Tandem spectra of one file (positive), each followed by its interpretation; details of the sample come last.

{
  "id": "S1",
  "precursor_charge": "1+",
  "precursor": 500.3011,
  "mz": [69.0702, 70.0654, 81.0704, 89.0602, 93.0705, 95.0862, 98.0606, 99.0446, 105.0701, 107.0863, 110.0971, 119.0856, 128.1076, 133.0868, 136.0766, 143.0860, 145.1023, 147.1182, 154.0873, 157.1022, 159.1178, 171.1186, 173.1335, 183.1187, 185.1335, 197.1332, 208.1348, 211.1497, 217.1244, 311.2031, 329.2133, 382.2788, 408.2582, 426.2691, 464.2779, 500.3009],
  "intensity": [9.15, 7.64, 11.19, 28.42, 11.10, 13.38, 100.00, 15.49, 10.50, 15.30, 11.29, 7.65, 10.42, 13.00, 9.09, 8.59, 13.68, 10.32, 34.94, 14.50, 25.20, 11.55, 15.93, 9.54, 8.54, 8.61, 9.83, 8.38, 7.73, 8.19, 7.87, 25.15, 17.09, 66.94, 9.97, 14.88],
  "label": ["C5H9+", "", "C6H9+", "", "C7H9+", "C7H11+", "", "C5H7O2+", "C8H9+", "C8H11+", "", "C9H11+", "", "", "", "C11H11+", "", "", "C8H12NO2+", "C12H13+", "C12H15+", "", "C13H17+", "", "C14H17+", "C15H17+", "", "", "", "", "", "", "", "", "", "precursor"]
}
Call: Best ion formula, uncertain: C29H42NO6+. Confidence 0.63. Eluted at 9.6 min.

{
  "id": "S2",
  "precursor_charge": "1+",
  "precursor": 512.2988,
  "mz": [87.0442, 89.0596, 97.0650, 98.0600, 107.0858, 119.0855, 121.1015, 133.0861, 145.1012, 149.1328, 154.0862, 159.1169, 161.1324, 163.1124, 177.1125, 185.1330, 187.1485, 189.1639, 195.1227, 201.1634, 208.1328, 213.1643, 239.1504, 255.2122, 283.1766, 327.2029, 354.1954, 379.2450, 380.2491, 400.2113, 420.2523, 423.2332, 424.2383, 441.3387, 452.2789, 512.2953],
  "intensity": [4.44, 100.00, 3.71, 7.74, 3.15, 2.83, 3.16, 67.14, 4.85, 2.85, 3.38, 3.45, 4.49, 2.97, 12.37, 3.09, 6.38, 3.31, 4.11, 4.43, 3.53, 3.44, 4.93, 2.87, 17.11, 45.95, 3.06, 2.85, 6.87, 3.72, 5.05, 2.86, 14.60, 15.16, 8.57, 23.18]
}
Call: Small ions: 133.0861 C6H13O3+, 98.0600 C5H8NO+, 89.0596 C4H9O2+. Formula candidates: C28H43NNaO6+ 0.14. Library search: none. Eluted at 9.7 min.

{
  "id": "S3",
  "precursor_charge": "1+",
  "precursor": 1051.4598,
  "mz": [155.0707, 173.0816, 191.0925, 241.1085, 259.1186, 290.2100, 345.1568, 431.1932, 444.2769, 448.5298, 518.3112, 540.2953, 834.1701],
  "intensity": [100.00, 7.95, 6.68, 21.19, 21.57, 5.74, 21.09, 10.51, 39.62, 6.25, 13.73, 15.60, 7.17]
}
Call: Best ion formula, uncertain: C48H75O25+. This ion alone may not settle the call. Eluted at 9.6 min.

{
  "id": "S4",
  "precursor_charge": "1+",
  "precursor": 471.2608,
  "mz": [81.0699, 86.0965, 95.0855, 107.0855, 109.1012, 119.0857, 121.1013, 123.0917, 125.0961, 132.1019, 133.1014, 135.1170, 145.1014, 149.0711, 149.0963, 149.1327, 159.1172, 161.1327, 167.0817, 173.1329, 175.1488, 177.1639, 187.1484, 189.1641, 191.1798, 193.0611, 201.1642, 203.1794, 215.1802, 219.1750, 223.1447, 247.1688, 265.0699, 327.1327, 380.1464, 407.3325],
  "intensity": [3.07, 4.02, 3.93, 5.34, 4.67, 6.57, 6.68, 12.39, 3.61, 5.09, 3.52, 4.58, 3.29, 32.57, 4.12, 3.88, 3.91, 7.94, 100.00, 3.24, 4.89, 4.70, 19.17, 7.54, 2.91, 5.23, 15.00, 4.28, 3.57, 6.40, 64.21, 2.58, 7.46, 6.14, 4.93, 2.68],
  "label": ["", "C5H12N+", "", "C8H11+", "C8H13+", "C9H11+", "C9H13+", "C7H11N2+", "", "C6H14NO2+", "", "C10H15+", "", "C8H9N2O+", "C10H13O+", "", "", "C12H17+", "C8H11N2O2+", "", "C13H19+", "C13H21+", "C14H19+", "C14H21+", "", "C9H9N2O3+", "C15H21+", "C15H23+", "", "C15H23O+", "C12H19N2O2+", "", "", "", "", ""]
}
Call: Likely formula C25H34N4O5 ([M+H]+, ion C25H35N4O5+). Class: Benzene and substituted derivatives. Confidence 0.71. Eluted at 9.7 min.
Structure candidates for C25H34N4O5 [M+H]+, most likely first: 0.08 Cc1ccc(NC(=O)Nc2ccc(C)c(NC(=O)OCC(C)C)c2)cc1NC(=O)OCC(C)C | 0.05 CCCCOC(=O)Nc1cc(NC(=O)Nc2ccc(C)c(NC(=O)OCCCC)c2)ccc1C | 0.87 not listed

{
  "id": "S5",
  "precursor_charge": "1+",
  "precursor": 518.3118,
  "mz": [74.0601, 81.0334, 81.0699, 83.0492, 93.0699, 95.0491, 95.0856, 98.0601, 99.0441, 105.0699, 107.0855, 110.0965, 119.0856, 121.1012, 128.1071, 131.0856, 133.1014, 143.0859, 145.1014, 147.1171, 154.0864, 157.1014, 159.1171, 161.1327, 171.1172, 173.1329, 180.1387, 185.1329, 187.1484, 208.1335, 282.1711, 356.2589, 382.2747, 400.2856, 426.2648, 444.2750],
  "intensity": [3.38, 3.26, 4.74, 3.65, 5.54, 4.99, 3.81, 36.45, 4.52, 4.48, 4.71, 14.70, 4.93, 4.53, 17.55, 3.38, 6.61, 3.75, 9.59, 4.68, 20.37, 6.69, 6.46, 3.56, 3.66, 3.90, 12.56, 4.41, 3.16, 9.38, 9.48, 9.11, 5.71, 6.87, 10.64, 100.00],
  "label": ["", "", "C6H9+", "", "C7H9+", "C6H7O+", "", "C5H8NO+", "C5H7O2+", "C8H9+", "C8H11+", "C7H12N+", "C9H11+", "C9H13+", "C7H14NO+", "", "C10H13+", "", "C11H13+", "C11H15+", "C8H12NO2+", "C12H13+", "C12H15+", "", "", "", "C11H18NO+", "C14H17+", "", "C12H18NO2+", "C15H24NO4+", "C23H34NO2+", "C25H36NO2+", "C25H38NO3+", "C26H36NO4+ loss of C3H8O3", "C26H38NO5+ loss of C3H6O2"]
}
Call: [M+H]+ of C29H43NO7; a weak lead is CC(=O)CC1CC2(CO2)CC(C=CC(C)=CCC2OC(C)C(NC(=O)C=CC(C)OC(C)=O)CC2C)O1 or something close to it. Confidence 0.50. Eluted at 9.6 min.

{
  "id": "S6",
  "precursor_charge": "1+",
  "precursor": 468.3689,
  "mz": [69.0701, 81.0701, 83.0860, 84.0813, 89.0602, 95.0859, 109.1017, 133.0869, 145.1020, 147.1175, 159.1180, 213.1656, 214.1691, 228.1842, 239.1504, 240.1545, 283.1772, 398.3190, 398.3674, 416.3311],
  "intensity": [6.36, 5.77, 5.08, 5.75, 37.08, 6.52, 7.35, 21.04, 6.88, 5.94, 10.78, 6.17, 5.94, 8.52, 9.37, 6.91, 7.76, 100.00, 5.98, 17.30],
  "label": ["C5H9+", "C6H9+", "C6H11+", "", "", "C7H11+", "C8H13+", "", "C11H13+", "C11H15+", "", "", "", "", "", "", "", "C27H42O2+•", "", ""]
}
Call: Best ion formula, uncertain: C27H50NO5+. Confidence 0.63. Eluted at 9.7 min.

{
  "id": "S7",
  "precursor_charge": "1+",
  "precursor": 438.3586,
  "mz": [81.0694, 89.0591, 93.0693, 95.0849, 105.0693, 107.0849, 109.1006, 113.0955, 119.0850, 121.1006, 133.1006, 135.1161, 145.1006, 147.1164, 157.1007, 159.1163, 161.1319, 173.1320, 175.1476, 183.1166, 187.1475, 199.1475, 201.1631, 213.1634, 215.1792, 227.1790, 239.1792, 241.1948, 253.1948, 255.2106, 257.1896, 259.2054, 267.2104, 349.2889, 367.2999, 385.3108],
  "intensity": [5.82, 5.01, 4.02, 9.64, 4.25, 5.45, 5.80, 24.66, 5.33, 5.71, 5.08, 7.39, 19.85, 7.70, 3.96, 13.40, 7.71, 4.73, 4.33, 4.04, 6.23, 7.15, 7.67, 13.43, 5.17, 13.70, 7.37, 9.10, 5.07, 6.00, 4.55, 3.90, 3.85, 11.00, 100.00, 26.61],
  "label": ["C6H9+", "", "C7H9+", "C7H11+", "C8H9+", "C8H11+", "C8H13+", "C7H13O+", "C9H11+", "C9H13+", "C10H13+", "C10H15+", "C11H13+", "C11H15+", "", "C12H15+", "C12H17+", "C13H17+", "C13H19+", "C14H15+", "C14H19+", "C15H19+", "C15H21+", "C16H21+", "C16H23+", "C17H23+", "C18H23+", "", "", "", "", "", "", "C26H37+ loss of H11NO4", "C26H39O+ loss of H9NO3", "C26H41O2+ loss of 2 H2O + NH3"]
}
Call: [M+NH4]+ of C26H44O4; a weak lead is CCC(=O)CCC(C)C1CCC2C3C(O)CC4CC(O)CCC4(C)C3CC(O)C12C or something close to it. Class: Steroids and steroid derivatives. Confidence 0.51. Eluted at 9.7 min.
Structure candidates for C26H44O4 [M+NH4]+, most likely first: 0.40 CCC(=O)CCC(C)C1CCC2C3C(O)CC4CC(O)CCC4(C)C3CC(O)C12C | 0.07 CC(C=O)CC(C)C1CCC2C3C(O)C(C)C4CC(O)CCC4(C)C3CC(O)C12C | 0.04 CC(=O)CCC(C)C1CCC2C3C(O)CC4(C)CC(O)CCC4(C)C3CC(O)C12C | 0.04 CCC(=O)CCC(C)C1CCC2C3CC(O)C4CC(O)CCC4(C)C3CC(O)C12C | 0.45 not listed

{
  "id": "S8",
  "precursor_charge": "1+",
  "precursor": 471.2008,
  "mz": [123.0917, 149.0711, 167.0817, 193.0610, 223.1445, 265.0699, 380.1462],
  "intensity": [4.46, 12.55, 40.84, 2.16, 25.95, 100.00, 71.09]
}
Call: Small ions: 167.0817 C8H11N2O2+. Formula candidates: C25H28N4NaO4+ 0.10. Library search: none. Eluted at 9.7 min.

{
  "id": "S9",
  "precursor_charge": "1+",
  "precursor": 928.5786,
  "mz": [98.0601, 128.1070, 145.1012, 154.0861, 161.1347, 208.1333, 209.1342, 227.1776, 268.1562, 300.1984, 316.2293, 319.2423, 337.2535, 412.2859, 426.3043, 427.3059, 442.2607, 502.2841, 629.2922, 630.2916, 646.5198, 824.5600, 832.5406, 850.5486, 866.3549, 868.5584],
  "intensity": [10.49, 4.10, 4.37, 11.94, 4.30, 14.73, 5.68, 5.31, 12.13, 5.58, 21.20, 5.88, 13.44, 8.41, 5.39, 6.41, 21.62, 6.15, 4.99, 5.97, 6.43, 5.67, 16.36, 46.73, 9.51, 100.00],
  "label": ["C5H8NO+", "C7H14NO+", "C11H13+", "C8H12NO2+", "", "C12H18NO2+", "", "", "", "", "", "C24H31+", "C24H33O+", "C26H38NO3+", "", "C24H43O6+", "C26H36NO5+", "", "", "C33H44NO11+", "C43H68NO3+", "", "", "C50H76NO10+ loss of C2H6O3", "", "C50H78NO11+ loss of C2H4O2"]
}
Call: Likely formula C52H81NO13 ([M+H]+, ion C52H82NO13+). Confidence 0.75. Eluted at 9.7 min.
Structure candidates for C52H81NO13 [M+H]+, most likely first: 0.05 COC1CC2CCC(C)C(O)(O2)C(=O)C(=O)N2CCCCC2(C)C(=O)OC(C(C)CC2CCC(O)C(OC)C2)CC(=O)C(C)C=C(C)C(O)C(OC)C(=O)C(C)CC(C)C=CC=CC=C1C | 0.04 COC1CC2CCC(C)C(OC)(O2)C(=O)C(=O)N2CCCCC2C(=O)OC(C(C)CC2CCC(O)C(OC)C2)CC(=O)C(C)C=C(C)C(O)C(OC)C(=O)C(C)CC(C)C=CC=CC=C1C | 0.04 COC1CC2CCC(C)C(O)(O2)C(=O)C(=O)N2CCCCC2C(=O)OC(C(C)CC2CCC(O)C(OC)C2)CC(=O)C(C)C=C(C)C(OC)C(OC)C(=O)C(C)CC(C)C=CC=CC=C1C | 0.03 Homorapamycin A, CCC1CCC2CC(OC)C(C)=CC=CC=CC(C)CC(C)C(=O)C(OC)C(O)C(C)=CC(C)C(=O)CC(C(C)CC3CCC(O)C(OC)C3)OC(=O)C3CCCCN3C(=O)C(=O)C1(O)O2 | 0.84 not listed

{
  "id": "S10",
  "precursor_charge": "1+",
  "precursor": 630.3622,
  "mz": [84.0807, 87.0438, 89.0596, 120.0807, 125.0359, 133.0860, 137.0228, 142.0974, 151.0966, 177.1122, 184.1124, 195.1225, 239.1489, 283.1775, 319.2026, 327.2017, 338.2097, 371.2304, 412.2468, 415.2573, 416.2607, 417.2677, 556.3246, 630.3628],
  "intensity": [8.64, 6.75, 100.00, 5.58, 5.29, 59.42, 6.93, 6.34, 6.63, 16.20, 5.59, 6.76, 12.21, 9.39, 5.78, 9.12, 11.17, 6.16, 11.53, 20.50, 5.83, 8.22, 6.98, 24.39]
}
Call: Small ions: 151.0966 C6H15O4+, 142.0974 C6H12N3O+, 133.0860 C6H13O3+, 120.0807 C8H10N+, 89.0596 C4H9O2+, 87.0438 C4H7O2+, 84.0807 C5H10N+. Formula candidates: C33H53NNaO9+ 0.15. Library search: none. Eluted at 9.7 min.

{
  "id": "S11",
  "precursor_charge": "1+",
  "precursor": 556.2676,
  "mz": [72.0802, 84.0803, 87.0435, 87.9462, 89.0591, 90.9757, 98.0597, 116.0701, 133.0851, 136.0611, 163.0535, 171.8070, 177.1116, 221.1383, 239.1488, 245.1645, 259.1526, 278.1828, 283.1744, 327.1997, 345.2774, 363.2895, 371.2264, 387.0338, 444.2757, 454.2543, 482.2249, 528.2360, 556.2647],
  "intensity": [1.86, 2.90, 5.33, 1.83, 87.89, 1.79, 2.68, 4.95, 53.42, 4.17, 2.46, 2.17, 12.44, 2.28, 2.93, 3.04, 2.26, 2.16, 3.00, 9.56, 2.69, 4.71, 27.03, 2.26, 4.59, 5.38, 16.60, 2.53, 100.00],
  "label": ["", "", "C4H7O2+", "", "", "", "", "C5H10NO2+", "", "C4H10NO4+", "", "", "", "", "", "", "", "", "", "", "", "C23H39O3+", "", "", "C26H38NO5+", "", "", "", "precursor"]
}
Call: Likely formula C29H43NO7 ([M+K]+, ion C29H43KNO7+). This ion alone may not settle the call. Confidence 0.70. Eluted at 9.6 min.

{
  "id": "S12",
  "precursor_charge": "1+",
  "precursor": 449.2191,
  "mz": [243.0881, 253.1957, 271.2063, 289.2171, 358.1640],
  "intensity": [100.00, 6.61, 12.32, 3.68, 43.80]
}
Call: Formula candidates: C25H29N4O4+ 0.59. If right, neutral C25H28N4O4, [M+H]+. If C25H29N4O4+: peaks explained: 253.1957 C19H25+, 243.0881 C12H11N4O2+. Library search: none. Eluted at 9.7 min.

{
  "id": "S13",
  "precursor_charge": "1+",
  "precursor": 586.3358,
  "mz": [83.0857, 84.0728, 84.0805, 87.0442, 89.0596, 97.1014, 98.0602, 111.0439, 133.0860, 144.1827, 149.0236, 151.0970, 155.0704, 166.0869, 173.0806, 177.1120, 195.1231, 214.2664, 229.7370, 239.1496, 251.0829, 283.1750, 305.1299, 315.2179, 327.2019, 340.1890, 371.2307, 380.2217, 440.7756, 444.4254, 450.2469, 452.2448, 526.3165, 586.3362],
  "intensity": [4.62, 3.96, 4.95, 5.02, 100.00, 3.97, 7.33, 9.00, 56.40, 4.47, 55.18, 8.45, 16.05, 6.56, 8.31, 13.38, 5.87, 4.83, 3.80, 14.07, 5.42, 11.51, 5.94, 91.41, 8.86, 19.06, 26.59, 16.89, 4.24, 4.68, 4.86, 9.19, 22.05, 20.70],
  "label": ["C6H11+", "", "C5H10N+", "C4H7O2+", "", "", "C5H8NO+", "C6H7O2+", "", "", "C8H5O3+", "C6H15O4+", "C8H11O3+", "C9H12NO2+", "C8H13O4+", "", "C8H19O5+", "", "", "C10H23O6+", "", "C12H27O7+", "", "C17H31O5+", "C14H31O8+", "C19H27NNaO3+", "C19H33NO6+•", "", "", "", "C22H37NNaO7+", "", "C31H44NO6+ loss of H5NaO2", "precursor"]
}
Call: Likely formula C31H49NO8 ([M+Na]+, ion C31H49NNaO8+). This scan alone may not settle the call. Confidence 0.93. Eluted at 9.7 min.

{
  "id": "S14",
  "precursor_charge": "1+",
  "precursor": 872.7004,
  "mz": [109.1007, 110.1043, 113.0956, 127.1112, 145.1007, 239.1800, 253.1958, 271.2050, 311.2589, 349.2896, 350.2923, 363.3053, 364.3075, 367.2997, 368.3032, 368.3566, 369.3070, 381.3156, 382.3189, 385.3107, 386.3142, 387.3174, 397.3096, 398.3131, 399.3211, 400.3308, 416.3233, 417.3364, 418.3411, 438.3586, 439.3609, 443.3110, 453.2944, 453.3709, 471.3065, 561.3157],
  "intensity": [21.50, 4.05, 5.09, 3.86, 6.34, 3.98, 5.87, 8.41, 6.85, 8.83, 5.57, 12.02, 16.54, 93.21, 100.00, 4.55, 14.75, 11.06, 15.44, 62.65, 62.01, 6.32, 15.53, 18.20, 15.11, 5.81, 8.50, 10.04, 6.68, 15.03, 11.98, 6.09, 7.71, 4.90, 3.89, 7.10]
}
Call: Small ions: 145.1007 C11H13+, 109.1007 C8H13+. Formula: undetermined. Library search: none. Eluted at 9.7 min.

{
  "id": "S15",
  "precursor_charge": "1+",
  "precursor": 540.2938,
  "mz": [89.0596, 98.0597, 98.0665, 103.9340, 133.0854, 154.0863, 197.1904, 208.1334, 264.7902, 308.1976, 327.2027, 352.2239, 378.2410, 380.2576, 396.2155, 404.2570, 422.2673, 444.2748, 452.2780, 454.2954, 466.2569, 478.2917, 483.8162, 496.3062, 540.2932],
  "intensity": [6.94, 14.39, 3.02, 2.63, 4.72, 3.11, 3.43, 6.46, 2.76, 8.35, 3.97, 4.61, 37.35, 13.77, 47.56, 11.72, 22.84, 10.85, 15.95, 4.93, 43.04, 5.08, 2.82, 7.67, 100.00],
  "label": ["", "C5H8NO+", "", "", "", "C8H12NO2+", "C13H25O+", "C12H18NO2+", "", "C19H27NNaO+", "", "C21H31NNaO2+", "C23H33NNaO2+", "", "C22H31NNaO4+", "C25H35NNaO2+", "C25H37NNaO3+", "C26H38NO5+ loss of C3H5NaO2", "C26H39NNaO4+ loss of C3H4O3", "C28H40NO4+ loss of CH3NaO3", "C26H37NNaO5+ loss of C3H6O2", "C28H41NNaO4+ loss of CH2O3", "", "", "precursor"]
}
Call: Best ion formula, uncertain: C29H43NNaO7+. Confidence 0.51. Eluted at 9.6 min.

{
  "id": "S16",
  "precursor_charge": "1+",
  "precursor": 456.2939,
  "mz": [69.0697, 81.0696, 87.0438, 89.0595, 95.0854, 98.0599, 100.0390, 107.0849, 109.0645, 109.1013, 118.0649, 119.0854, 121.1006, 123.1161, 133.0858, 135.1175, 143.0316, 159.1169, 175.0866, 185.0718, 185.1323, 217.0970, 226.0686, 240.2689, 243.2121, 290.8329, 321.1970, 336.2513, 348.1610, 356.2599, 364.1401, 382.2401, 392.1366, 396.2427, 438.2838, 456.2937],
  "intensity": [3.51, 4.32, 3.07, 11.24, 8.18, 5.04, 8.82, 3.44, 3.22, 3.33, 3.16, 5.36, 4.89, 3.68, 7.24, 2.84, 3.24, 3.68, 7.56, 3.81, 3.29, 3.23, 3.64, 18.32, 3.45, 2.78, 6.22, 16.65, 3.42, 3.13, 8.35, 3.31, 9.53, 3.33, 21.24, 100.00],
  "label": ["C5H9+", "C6H9+", "C4H7O2+", "C4H9O2+", "C7H11+", "C5H8NO+", "C4H6NO2+", "C8H11+", "C7H9O+", "C8H13+", "C8H8N+", "C9H11+", "C9H13+", "C9H15+", "C6H13O3+", "C10H15+", "C4H8NaO4+", "C12H15+", "", "", "C14H17+", "", "C8H13NNaO5+", "C16H34N+", "", "", "", "C18H35NNaO3+", "", "", "", "", "", "", "C22H41NNaO6+ loss of H2O", "precursor"]
}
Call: Likely formula C22H43NO7 ([M+Na]+, ion C22H43NNaO7+). This scan alone may not settle the call. Confidence 0.87. Eluted at 9.7 min.

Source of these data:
Species: Burkholderia
Mass spectrometer: Orbitrap ID-X
This injection: extract: butanol; medium: 2S4G; method: Orbitrap ID-X LC-MS/MS
Data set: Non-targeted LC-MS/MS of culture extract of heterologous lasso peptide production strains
